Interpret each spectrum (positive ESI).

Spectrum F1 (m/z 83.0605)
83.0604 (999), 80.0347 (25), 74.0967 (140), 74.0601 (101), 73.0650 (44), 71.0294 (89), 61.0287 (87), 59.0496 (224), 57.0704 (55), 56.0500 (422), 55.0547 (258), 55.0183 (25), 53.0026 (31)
Ion formula probably C4H7N2+. Elutes at 5.2 min.

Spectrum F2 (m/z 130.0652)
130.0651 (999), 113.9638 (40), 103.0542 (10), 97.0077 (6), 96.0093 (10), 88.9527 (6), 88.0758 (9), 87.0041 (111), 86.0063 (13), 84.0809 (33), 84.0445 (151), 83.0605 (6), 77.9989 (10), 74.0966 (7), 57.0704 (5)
Ion formula probably C9H8N+. This spectrum alone may not be enough to confirm it. Elutes at 5.2 min.

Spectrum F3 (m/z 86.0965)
86.0965 (999, C5H12N+ (precursor)), 75.0444 (30), 69.0702 (490, C5H9+ (loss of NH3)), 69.0338 (410), 68.9974 (21), 68.0499 (30), 67.0551 (17), 58.0655 (124, C3H8N+ (loss of C2H4)), 57.0577 (123), 57.0339 (83), 56.0499 (36, C3H6N+ (loss of C2H6)), 53.0027 (97)
C5H12N+; most likely C5H11N as [M+H]+. No structure assigned. Elutes at 5.2 min.
Structure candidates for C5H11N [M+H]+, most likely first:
pentan-2-imine, CCCC(C)=N (0.15)
Piperidine, C1CCNCC1 (0.10)
something else (0.75)

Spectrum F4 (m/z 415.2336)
415.2340 (62, C22H31N4O4+ (precursor)), 318.1813 (99, C17H24N3O3+ (loss of C5H7NO)), 211.1440 (314, C11H19N2O2+), 205.0970 (124, C11H13N2O2+), 188.0705 (155, C11H10NO2+), 184.1527 (33), 183.1492 (737, C10H19N2O+), 159.0915 (41, C10H11N2+), 130.0863 (74, C6H12NO2+), 86.0965 (117, C5H12N+), 70.0654 (999, C4H8N+)
[M+H]+ of C22H30N4O4; a weak lead is CCC(C)C(NC(=O)C1CCCN1)C(=O)NC(Cc1c[nH]c2ccccc12)C(=O)O or something close to it. Elutes at 5.2 min.
Structure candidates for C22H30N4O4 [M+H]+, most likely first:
CC(C)CC(NC(=O)C1CCCN1)C(=O)NC(Cc1c[nH]c2ccccc12)C(=O)O (0.23)
CCC(C)C(NC(=O)C1CCCN1)C(=O)NC(Cc1c[nH]c2ccccc12)C(=O)O (0.10)
something else (0.67)

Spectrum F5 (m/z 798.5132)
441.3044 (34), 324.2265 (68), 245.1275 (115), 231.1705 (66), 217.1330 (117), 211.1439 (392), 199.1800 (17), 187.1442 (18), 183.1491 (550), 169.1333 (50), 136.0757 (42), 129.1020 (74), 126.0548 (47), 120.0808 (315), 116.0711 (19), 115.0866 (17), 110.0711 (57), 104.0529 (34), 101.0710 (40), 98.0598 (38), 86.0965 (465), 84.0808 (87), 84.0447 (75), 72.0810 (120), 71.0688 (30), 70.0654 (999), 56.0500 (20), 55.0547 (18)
Small ions: 129.1020 C6H13N2O+, 120.0808 C8H10N+, 110.0711 C5H8N3+, 86.0965 C5H12N+, 84.0808 C5H10N+, 84.0447 C4H6NO+, 72.0810 C4H10N+, 70.0654 C4H8N+. Elutes at 5.3 min.

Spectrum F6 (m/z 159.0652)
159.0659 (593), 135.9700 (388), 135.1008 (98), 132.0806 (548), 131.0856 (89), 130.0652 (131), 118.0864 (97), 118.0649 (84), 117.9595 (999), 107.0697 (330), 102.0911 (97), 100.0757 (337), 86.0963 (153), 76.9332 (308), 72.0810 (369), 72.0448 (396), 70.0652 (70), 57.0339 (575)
Small ions: 57.0339 C3H5O+. Elutes at 5.3 min.

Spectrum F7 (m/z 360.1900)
360.1913 (325, C19H26N3O4+ (precursor)), 358.2556 (14), 343.2752 (14), 315.7467 (13), 264.1429 (59), 263.1388 (559, C14H19N2O3+ (loss of C5H7NO)), 229.1546 (81, C11H21N2O3+), 217.1327 (17), 167.1176 (18), 166.0864 (14), 150.9042 (15), 126.0551 (66, C6H8NO2+), 120.0806 (28), 116.0705 (15), 104.0528 (19), 98.0600 (71, C5H8NO+), 86.0966 (21), 72.0814 (13), 71.0689 (13), 70.0654 (999, C4H8N+)
[M+H]+ of C19H25N3O4; a weak lead is Pro-Pro-Phe, O=C(O)C(Cc1ccccc1)NC(=O)C1CCCN1C(=O)C1CCCN1 or something close to it. Elutes at 5.3 min.
Structure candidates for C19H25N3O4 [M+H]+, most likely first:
Pro-Pro-Phe, O=C(O)C(Cc1ccccc1)NC(=O)C1CCCN1C(=O)C1CCCN1 (0.56)
Pro-Phe-Pro, O=C(NC(Cc1ccccc1)C(=O)N1CCCC1C(=O)O)C1CCCN1 (0.04)
something else (0.40)

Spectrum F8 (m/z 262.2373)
262.2376 (999, C14H32NO3+ (precursor)), 245.1535 (90), 244.1368 (46), 230.1188 (28), 217.1573 (26), 215.2203 (27), 214.2167 (485, C13H28NO+ (loss of CH4O2)), 159.0793 (22), 126.0994 (27), 125.0961 (916, C8H13O+), 122.0811 (81, C4H12NO3+), 120.0480 (170), 118.0862 (37, C5H12NO2+), 99.0622 (20), 97.1012 (102, C7H13+), 88.0757 (37), 86.0603 (264, C4H8NO+), 81.0697 (17), 79.0544 (22), 74.0603 (121, C3H8NO+), 70.0653 (187, C4H8N+), 58.0655 (29), 57.0704 (18), 55.0547 (82, C4H7+), 55.0183 (150, C3H3O+)
Composition C14H32NO3+; not identified further. Likely class: Organonitrogen compounds. This scan alone may not settle the call. Elutes at 5.3 min.
Structure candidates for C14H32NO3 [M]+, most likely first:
CCCCCCCCCC[N+](O)(CCO)CCO (in silico) (0.12)
something else (0.88)

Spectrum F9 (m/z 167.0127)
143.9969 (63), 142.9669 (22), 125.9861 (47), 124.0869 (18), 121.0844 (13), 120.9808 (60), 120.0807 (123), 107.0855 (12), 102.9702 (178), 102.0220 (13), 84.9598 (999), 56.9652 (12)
Probably not a sample metabolite as such: calcium adduct ion, CaC5H7N2O2+. Elutes at 5.3 min.

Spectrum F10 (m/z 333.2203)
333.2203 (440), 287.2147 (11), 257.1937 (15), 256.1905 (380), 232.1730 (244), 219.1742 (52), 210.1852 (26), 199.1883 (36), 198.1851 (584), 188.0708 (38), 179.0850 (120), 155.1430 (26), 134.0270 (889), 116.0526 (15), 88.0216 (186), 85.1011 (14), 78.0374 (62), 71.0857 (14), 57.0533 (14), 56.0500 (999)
Ranked ion formulas (unconfirmed): C16H33N2O3S+, score 0.64. The first would be C16H32N2O3S as [M+H]+. If C16H33N2O3S+: main product ions: 256.1905 C14H26NO3+, 232.1730 C12H26NOS+, 219.1742 C15H23O+, 198.1851 C12H24NO+, 134.0270 C4H8NO2S+, 88.0216 C3H6NS+, 78.0374 C2H8NS+, 56.0500 C3H6N+. Elutes at 5.3 min.

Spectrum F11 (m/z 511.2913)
346.2125 (64, C19H28N3O3+), 301.1904 (18), 266.1582 (21), 265.1544 (338, C14H21N2O3+), 248.1469 (31), 247.1440 (573, C14H19N2O2+), 220.1526 (42), 219.1493 (772, C13H19N2O+), 199.1440 (54, C10H19N2O2+), 183.1491 (28), 171.1491 (79, C9H19N2O+), 166.0862 (180, C9H12NO2+), 155.0814 (26), 121.0840 (32), 120.0807 (859, C8H10N+), 86.0965 (27), 73.0844 (14), 72.0810 (999, C4H10N+), 71.0687 (13), 70.0654 (214, C4H8N+), 55.0547 (35)
[M+H]+ of C28H38N4O5; probably Bilaid A, CC(C)C(NC(=O)C(N)Cc1ccccc1)C(=O)NC(C(=O)NC(Cc1ccccc1)C(=O)O)C(C)C or a near isomer. Elutes at 5.3 min.
Structure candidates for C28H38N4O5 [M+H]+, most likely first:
Bilaid A, CC(C)C(NC(=O)C(N)Cc1ccccc1)C(=O)NC(C(=O)NC(Cc1ccccc1)C(=O)O)C(C)C (0.72)
something else (0.28)

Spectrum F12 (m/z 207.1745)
207.1743 (724, C14H23O+ (precursor)), 189.1638 (588, C14H21+ (loss of H2O)), 163.1481 (84, C12H19+ (loss of C2H4O)), 162.0070 (49), 161.1323 (79, C12H17+ (loss of C2H6O)), 149.1327 (63, C11H17+ (loss of C3H6O)), 147.1169 (157, C11H15+ (loss of C3H8O)), 143.9968 (356), 137.0959 (50, C9H13O+ (loss of C5H10)), 135.1169 (59, C10H15+ (loss of C4H8O)), 133.1011 (241, C10H13+ (loss of C4H10O)), 125.9861 (202), 123.1168 (101, C9H15+ (loss of C5H8O)), 121.1012 (109, C9H13+ (loss of C5H10O)), 119.0855 (162, C9H11+ (loss of C5H12O)), 109.1012 (250, C8H13+ (loss of C6H10O)), 107.0855 (161, C8H11+), 105.0698 (87, C8H9+), 104.0529 (46), 102.9702 (149), 95.0855 (190, C7H11+), 93.0699 (104, C7H9+), 91.0543 (66, C7H7+), 85.0649 (67, C5H9O+), 84.9598 (999), 81.0700 (188, C6H9+), 67.0546 (112, C5H7+), 57.0703 (49, C4H9+)
Composition C14H23O+; not identified further. Elutes at 5.4 min.

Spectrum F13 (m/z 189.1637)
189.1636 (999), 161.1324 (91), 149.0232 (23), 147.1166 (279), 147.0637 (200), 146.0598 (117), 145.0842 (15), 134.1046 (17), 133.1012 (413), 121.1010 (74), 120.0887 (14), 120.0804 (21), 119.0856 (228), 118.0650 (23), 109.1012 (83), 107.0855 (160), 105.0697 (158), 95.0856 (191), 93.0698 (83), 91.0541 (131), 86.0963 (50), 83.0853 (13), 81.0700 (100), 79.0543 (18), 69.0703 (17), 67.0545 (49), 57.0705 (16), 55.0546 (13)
Neutral losses: C2H4 to 161.1324, C3H6 to 147.1166, C4H8 to 133.1012, C5H8 to 121.1010. Small ions: 161.1324 C12H17+, 147.1166 C11H15+, 133.1012 C10H13+, 121.1010 C9H13+, 119.0856 C9H11+, 109.1012 C8H13+, 107.0855 C8H11+, 105.0697 C8H9+, 95.0856 C7H11+, 93.0698 C7H9+, 91.0541 C7H7+, 81.0700 C6H9+, 67.0545 C5H7+. Elutes at 5.4 min.

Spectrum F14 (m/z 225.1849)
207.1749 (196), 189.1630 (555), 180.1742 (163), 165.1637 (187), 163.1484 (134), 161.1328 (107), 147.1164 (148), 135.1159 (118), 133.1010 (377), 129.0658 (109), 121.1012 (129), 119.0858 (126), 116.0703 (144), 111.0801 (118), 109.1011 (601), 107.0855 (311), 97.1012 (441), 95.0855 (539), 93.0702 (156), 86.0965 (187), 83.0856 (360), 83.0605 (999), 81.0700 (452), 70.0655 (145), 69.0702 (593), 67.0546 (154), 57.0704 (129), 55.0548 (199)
Neutral losses: H2O to 207.1749, 2 H2O to 189.1630, C2H4O2 to 165.1637. Small ions: 165.1637 C12H21+, 163.1484 C12H19+, 121.1012 C9H13+, 109.1011 C8H13+, 107.0855 C8H11+, 97.1012 C7H13+, 95.0855 C7H11+, 93.0702 C7H9+, 83.0856 C6H11+, 81.0700 C6H9+, 69.0702 C5H9+, 67.0546 C5H7+, 57.0704 C4H9+, 55.0548 C4H7+. Elutes at 5.4 min.

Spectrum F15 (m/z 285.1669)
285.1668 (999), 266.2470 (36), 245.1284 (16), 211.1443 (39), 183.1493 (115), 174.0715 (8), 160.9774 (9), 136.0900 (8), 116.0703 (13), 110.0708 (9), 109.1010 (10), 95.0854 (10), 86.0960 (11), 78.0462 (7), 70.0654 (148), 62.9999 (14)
Small ions: 110.0708 C5H8N3+, 109.1010 C8H13+, 95.0854 C7H11+, 86.0960 C5H12N+, 70.0654 C4H8N+. Ranked ion formulas (unconfirmed): C11H21N6O3+, score 0.39. Elutes at 5.4 min.

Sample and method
Source: Escherichia coli
MS platform: Q Exactive
Preparation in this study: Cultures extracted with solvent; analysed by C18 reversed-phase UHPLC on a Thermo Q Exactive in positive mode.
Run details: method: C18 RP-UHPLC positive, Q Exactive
Title: cheese cultures - Jan 2018
